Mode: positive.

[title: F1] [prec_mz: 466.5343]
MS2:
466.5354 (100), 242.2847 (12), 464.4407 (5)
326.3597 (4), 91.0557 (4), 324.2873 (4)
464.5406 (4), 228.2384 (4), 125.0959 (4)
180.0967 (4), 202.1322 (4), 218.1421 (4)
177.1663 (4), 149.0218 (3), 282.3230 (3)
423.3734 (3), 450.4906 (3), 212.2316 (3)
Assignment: Tentative composition C32H68N+. Eluted at 626 s.

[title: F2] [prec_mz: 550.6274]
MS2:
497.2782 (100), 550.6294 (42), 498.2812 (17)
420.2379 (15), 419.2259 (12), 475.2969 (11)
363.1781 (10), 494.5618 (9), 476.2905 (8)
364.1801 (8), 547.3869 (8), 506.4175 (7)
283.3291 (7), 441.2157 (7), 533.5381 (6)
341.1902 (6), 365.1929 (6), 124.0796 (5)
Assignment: Tentative composition C38H80N+. A better scan would help confirm this. Some main peaks are unassigned, so the spectrum may be mixed. Eluted at 632 s.

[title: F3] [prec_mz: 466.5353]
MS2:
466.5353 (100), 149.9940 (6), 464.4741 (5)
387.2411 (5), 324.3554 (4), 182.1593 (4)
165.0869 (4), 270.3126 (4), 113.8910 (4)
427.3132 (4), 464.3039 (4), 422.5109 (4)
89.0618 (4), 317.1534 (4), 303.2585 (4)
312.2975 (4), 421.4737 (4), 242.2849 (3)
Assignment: Tentative composition C32H68N+. Eluted at 657 s.

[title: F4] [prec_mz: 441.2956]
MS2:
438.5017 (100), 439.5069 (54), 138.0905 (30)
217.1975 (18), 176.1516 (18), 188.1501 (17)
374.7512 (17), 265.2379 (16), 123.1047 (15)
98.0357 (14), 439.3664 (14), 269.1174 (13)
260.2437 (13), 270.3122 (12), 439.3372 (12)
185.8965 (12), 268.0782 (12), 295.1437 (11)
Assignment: Tentative composition C26H42NaO4+. Another ion of the same compound would help confirm this. Some main peaks are unassigned, so the spectrum may be mixed. Eluted at 612 s.

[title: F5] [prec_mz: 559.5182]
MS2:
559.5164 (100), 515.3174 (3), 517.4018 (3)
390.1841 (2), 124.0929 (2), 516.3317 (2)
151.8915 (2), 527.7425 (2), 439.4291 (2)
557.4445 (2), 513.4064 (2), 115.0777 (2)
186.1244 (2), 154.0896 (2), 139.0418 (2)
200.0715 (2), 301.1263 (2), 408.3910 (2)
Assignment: Tentative composition C34H68N2NaO2+. Another ion of the same compound would help confirm this. Eluted at 629 s.

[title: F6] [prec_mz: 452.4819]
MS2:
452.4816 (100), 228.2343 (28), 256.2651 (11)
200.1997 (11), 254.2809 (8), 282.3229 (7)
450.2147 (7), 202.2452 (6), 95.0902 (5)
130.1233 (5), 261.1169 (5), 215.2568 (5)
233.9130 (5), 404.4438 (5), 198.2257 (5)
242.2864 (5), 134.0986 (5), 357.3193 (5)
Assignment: Tentative composition C30H62NO+. Eluted at 647 s.

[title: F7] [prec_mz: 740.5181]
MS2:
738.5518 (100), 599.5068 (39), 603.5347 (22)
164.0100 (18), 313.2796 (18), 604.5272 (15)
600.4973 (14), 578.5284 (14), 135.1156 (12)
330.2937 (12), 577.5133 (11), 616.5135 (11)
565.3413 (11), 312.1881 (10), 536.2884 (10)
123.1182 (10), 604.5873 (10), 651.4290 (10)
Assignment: Tentative composition C41H75NO8P+. A better scan would help confirm this. Eluted at 636 s.

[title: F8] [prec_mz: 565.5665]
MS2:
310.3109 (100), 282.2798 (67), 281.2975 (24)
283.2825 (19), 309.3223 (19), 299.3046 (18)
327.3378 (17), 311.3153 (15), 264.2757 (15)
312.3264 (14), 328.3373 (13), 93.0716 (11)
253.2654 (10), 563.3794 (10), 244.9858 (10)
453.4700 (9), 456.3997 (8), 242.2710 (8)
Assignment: Tentative composition C36H73N2O2+. Estimated probability 0.63. Eluted at 653 s.
Peak assignments: 453.4700: C30H61O2+; 327.3378: C20H43N2O+; 312.3264: C20H42NO+; 310.3109: C20H40NO+; 299.3046: C18H39N2O+; 282.2798: C18H36NO+; 281.2975: C18H37N2+; 253.2654: C16H33N2+
Candidates for C36H72N2O2 [M+H]+, with the chance of each: 0.29 N-[2-(hexadecanoylamino)ethyl]octadecanamide, CCCCCCCCCCCCCCCCCC(=O)NCCNC(=O)CCCCCCCCCCCCCCC; 0.08 N-[4-(hexadecanoylamino)butyl]hexadecanamide, CCCCCCCCCCCCCCCC(=O)NCCCCNC(=O)CCCCCCCCCCCCCCC; 0.63 other

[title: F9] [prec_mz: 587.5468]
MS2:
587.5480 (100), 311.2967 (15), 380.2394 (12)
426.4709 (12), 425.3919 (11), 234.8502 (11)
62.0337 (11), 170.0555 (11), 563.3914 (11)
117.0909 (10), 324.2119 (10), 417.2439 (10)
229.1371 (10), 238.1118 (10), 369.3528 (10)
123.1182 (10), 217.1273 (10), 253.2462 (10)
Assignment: Tentative composition C36H72N2NaO2+. Another ion of the same compound would help confirm this. Eluted at 656 s.

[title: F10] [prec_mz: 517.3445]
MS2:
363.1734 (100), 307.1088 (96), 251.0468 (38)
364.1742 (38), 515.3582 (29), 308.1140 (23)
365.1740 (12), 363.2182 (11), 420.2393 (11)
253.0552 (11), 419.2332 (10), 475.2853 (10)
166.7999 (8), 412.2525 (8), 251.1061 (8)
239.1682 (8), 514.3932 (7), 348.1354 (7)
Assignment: Ion C31H50O4P+, likely [M+H]+ of C31H49O4P; structure open. Estimated probability 0.90. Eluted at 621 s.
Peak assignments: 419.2332: C24H36O4P+ (loss of C7H14); 363.1734: C20H28O4P+; 307.1088: C16H20O4P+; 251.0468: C12H12O4P+
Candidates for C31H49O4P [M+H]+, with the chance of each: 0.14 CC(C)OP(=O)(Oc1ccc(C(C)(C)C)cc1C(C)(C)C)Oc1ccc(C(C)(C)C)cc1C(C)(C)C (in silico); 0.06 CCCOP(=O)(Oc1ccc(C(C)(C)C)cc1C(C)(C)C)Oc1ccc(C(C)(C)C)cc1C(C)(C)C (in silico); 0.80 other

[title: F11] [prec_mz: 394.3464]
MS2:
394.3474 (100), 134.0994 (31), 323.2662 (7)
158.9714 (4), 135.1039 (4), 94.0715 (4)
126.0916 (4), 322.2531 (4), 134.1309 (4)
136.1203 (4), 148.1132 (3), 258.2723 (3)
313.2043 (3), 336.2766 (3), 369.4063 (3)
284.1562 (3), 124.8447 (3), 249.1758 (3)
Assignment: Tentative composition C28H44N+. Eluted at 632 s.

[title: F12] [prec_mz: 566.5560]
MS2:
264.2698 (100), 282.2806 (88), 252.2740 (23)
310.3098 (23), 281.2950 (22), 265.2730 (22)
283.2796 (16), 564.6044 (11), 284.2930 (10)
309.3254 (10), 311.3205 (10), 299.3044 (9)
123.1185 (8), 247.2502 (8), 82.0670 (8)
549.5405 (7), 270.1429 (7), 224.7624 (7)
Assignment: Tentatively the lipid Cer 36:1;O2 (C36H71NO3, [M+H]+). Estimated probability 0.54. Eluted at 660 s.
Peak assignments: 310.3098: C20H40NO+; 284.2930: C18H38NO+; 282.2806: C18H36NO+; 264.2698: C18H34N+

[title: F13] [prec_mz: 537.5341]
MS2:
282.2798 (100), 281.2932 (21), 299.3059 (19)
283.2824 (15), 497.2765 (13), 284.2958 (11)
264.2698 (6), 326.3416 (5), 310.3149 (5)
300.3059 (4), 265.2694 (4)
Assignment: [M+H]+ of C34H68N2O2; a weak lead is N-[2-(hexadecanoylamino)ethyl]hexadecanamide, CCCCCCCCCCCCCCCC(=O)NCCNC(=O)CCCCCCCCCCCCCCC or something close to it. Class: Fatty Acyls. Estimated probability 0.62. Eluted at 625 s.
Peak assignments: 326.3416: C21H44NO+; 299.3059: C18H39N2O+; 284.2958: C18H38NO+; 282.2798: C18H36NO+; 281.2932: C18H37N2+; 264.2698: C18H34N+
Candidates for C34H68N2O2 [M+H]+, with the chance of each: 0.62 N-[2-(hexadecanoylamino)ethyl]hexadecanamide, CCCCCCCCCCCCCCCC(=O)NCCNC(=O)CCCCCCCCCCCCCCC; 0.38 other

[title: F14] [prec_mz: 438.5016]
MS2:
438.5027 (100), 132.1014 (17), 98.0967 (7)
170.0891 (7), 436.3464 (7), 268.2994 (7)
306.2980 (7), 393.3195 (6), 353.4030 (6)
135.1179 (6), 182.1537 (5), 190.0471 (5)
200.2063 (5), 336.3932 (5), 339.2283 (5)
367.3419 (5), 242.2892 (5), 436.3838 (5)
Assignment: Tentative composition C30H64N+. A better scan would help confirm this. Eluted at 636 s.

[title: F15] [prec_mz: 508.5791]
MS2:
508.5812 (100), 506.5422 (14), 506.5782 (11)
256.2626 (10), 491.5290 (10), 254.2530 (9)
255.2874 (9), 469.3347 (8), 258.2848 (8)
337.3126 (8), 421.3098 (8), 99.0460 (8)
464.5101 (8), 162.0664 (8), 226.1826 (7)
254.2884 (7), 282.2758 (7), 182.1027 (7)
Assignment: Tentative composition C35H74N+. A better scan would help confirm this. Eluted at 636 s.

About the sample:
Species named by the depositors: Homo sapiens
Acquired on: maXis
Preparation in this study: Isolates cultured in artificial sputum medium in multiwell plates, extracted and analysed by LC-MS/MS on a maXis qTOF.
Material: culture
Medium: artificial sputum medium
Data set: CF Strains ASM Media
Keywords: Cystic Fibrosis, isolates, pathogen
